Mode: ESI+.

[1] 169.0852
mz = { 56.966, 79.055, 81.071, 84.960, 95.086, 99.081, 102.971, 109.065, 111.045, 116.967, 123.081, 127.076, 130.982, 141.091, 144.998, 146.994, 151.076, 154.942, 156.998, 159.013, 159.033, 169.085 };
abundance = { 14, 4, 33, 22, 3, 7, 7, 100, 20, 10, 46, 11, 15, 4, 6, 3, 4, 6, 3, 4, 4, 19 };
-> Likely formula C9H12O3 ([M+H]+, ion C9H13O3+).
Possible structures for C9H12O3 [M+H]+ (probability): 3-methyl-2-(3-oxobutyl)-2H-furan-5-one, CC(=O)CCC1OC(=O)C=C1C: 18%; 3,5-dimethyl-5-(2-oxopropyl)furan-2-one, CC(=O)CC1(C)C=C(C)C(=O)O1: 14%; CC(=O)CCC1=C(C)COC1=O (in silico): 7%; CC(=O)CC1OC(=O)C(C)=C1C (in silico): 3%; something else: 58%
Peaks: 79.055: C6H7+ loss of C3H6O3; 81.071: C6H9+ loss of C3H4O3; 99.081: C6H11O+ loss of C3H2O2; 109.065: C7H9O+ loss of C2H4O2; 111.045: C6H7O2+ loss of C3H6O; 123.081: C8H11O+ loss of CH2O2; 127.076: C7H11O2+ loss of C2H2O; 141.091: C8H13O2+ loss of CO; 151.076: C9H11O2+ loss of H2O; 169.085: precursor

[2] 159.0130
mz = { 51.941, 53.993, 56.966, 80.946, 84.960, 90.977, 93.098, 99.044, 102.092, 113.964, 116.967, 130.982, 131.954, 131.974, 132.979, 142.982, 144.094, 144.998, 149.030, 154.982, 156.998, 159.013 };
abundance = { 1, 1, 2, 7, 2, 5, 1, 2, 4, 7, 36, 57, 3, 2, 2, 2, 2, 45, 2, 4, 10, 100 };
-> Reads as inorganic or metal-containing ion.

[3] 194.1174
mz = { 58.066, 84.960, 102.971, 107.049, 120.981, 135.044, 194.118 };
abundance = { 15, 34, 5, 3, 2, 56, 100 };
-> [M]+ of C11H16NO2; best candidate, uncertain: (4-carboxyphenyl)methyl-trimethylazanium, C[N+](C)(C)Cc1ccc(C(=O)O)cc1.
Possible structures for C11H16NO2 [M]+ (probability): (4-carboxyphenyl)methyl-trimethylazanium, C[N+](C)(C)Cc1ccc(C(=O)O)cc1: 53%; (3-carboxyphenyl)methyl-trimethylazanium, C[N+](C)(C)Cc1cccc(C(=O)O)c1: 5%; something else: 42%
Peaks: 58.066: C3H8N+ loss of C8H8O2; 107.049: C7H7O+ loss of C4H9NO; 135.044: C8H7O2+ loss of C3H9N; 194.118: precursor

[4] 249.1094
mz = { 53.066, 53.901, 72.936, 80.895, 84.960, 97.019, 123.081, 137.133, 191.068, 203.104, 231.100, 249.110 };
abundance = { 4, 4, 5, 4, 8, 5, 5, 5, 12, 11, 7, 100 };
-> Ion formula probably C12H18NaO4+.
Peaks: 123.081: C8H11O+ loss of C4H7NaO3; 137.133: C10H17+ loss of C2HNaO4; 191.068: C9H12NaO3+ loss of C3H6O; 203.104: C11H16NaO2+ loss of CH2O2; 231.100: C12H16NaO3+ loss of H2O; 249.110: precursor

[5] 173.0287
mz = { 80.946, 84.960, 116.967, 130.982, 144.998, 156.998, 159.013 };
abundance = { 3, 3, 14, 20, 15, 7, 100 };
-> Likely magnesium adduct ion: MgC4H6N4ONa+.

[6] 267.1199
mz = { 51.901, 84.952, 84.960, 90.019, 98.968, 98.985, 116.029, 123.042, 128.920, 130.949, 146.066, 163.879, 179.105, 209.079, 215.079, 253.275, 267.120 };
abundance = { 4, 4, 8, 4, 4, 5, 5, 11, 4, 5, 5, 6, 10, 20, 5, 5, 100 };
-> Ion formula probably C12H20NaO5+.

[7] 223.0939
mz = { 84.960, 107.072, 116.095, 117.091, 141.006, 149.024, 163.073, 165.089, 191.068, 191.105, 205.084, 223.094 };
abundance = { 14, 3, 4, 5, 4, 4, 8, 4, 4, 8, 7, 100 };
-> Ion formula probably C10H16NaO4+.

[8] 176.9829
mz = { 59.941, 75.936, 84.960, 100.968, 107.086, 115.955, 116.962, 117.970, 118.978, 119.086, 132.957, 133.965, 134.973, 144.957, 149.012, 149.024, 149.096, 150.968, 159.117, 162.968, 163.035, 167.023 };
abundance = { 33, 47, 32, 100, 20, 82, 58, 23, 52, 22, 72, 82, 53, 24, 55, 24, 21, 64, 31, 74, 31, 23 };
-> Reads as inorganic or metal-containing ion.

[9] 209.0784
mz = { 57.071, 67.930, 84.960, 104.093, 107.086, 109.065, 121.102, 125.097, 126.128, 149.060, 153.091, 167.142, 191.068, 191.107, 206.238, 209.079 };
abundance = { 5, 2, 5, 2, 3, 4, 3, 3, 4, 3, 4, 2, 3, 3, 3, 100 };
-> Ion formula probably C9H14NaO4+.
Peaks: 57.071: C4H9+ loss of C5H5NaO4; 107.086: C8H11+ loss of CH3NaO4; 109.065: C7H9O+ loss of C2H5NaO3; 125.097: C8H13O+ loss of CHNaO3; 149.060: C9H9O2+ loss of H5NaO2; 191.068: C9H12NaO3+ loss of H2O; 209.079: precursor

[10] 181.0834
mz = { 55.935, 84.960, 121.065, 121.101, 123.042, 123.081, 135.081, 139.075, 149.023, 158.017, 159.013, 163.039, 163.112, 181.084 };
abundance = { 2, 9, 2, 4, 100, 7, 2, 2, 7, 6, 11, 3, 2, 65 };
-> Ion formula probably C8H14NaO3+.
Possible structures for C8H14O3 [M+Na]+ (probability): 1-hydroxypropyl 2-methylbut-2-enoate, CC=C(C)C(=O)OC(O)CC: 27%; 4-hydroxy-4-methylheptane-2,6-dione, CC(=O)CC(C)(O)CC(C)=O: 9%; 1-hydroxypropyl 3-methylbut-2-enoate, CCC(O)OC(=O)C=C(C)C: 7%; 6-hydroxy-6-methylheptane-2,4-dione, CC(=O)CC(=O)CC(C)(C)O: 6%; something else: 51%
Peaks: 123.042: C5H8NaO2+ loss of C3H6O; 123.081: C8H11O+ loss of H3NaO2; 181.084: precursor

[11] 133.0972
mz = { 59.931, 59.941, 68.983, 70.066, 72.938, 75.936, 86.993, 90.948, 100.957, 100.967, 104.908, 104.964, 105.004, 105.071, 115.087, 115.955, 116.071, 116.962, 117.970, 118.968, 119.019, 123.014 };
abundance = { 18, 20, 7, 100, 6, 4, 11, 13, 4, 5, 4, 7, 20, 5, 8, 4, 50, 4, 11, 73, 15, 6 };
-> Composition C5H13N2O2+; not identified further. Some main peaks are unassigned, so the spectrum may be mixed.

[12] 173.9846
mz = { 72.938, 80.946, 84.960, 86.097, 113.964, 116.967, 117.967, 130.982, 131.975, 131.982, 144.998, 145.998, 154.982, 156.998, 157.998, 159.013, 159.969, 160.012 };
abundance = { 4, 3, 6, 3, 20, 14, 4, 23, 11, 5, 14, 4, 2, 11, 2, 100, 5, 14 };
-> Reads as inorganic or metal-containing ion.

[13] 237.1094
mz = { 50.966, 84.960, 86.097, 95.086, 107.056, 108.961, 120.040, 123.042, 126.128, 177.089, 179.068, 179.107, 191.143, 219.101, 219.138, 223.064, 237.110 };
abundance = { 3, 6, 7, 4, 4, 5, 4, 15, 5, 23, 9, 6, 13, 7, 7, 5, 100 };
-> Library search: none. No confident formula. Precursor loses H2O to 219.101, C2H4O2 to 177.089. Small ions: 95.086 C7H11+.

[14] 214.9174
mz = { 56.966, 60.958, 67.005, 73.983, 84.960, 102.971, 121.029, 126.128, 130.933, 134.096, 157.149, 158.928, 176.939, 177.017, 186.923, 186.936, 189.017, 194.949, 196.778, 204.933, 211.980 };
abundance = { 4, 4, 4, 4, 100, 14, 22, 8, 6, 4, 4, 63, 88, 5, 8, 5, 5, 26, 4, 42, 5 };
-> Reads as inorganic or metal-containing ion.

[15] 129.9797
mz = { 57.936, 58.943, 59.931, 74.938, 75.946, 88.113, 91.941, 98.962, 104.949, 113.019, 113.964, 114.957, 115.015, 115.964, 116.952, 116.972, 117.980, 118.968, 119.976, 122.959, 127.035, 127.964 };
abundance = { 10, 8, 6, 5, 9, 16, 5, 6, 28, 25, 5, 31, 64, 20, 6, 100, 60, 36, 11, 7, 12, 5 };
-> Reads as inorganic or metal-containing ion.

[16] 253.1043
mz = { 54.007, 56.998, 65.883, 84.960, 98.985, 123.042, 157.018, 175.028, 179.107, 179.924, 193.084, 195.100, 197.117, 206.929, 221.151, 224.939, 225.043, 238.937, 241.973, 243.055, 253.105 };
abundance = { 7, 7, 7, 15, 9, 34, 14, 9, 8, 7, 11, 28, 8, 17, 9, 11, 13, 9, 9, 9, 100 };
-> Ion formula probably C11H18NaO5+. The call may need more than this one scan.

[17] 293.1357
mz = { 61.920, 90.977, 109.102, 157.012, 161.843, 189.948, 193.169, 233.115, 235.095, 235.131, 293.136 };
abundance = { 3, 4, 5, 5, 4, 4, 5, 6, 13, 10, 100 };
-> Ion formula probably C14H22NaO5+.
Peaks: 109.102: C8H13+ loss of C6H9NaO5; 157.012: C4H6NaO5+ loss of C10H16; 233.115: C12H18NaO3+ loss of C2H4O2; 235.095: C11H16NaO4+ loss of C3H6O; 235.131: C12H20NaO3+ loss of C2H2O2; 293.136: precursor

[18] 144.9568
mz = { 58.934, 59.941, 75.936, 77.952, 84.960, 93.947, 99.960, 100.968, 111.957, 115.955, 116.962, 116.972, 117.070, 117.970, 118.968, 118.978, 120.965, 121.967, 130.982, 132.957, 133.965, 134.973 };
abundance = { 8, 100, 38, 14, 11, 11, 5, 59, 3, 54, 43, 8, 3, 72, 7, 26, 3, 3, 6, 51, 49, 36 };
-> Reads as inorganic or metal-containing ion.

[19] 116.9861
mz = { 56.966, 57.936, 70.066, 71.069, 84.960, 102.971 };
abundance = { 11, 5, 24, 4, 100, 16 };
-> Reads as inorganic or metal-containing ion.

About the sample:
MS platform: Q Exactive
Preparation in this study: Chemical standards in a 96-well plate analysed by LC-MS/MS on a Q Exactive, positive mode.
Run details: material: chemical standard; run type: standard; method: positive mode, Q Exactive
Study: MSMS-Chooser - GNPS00004
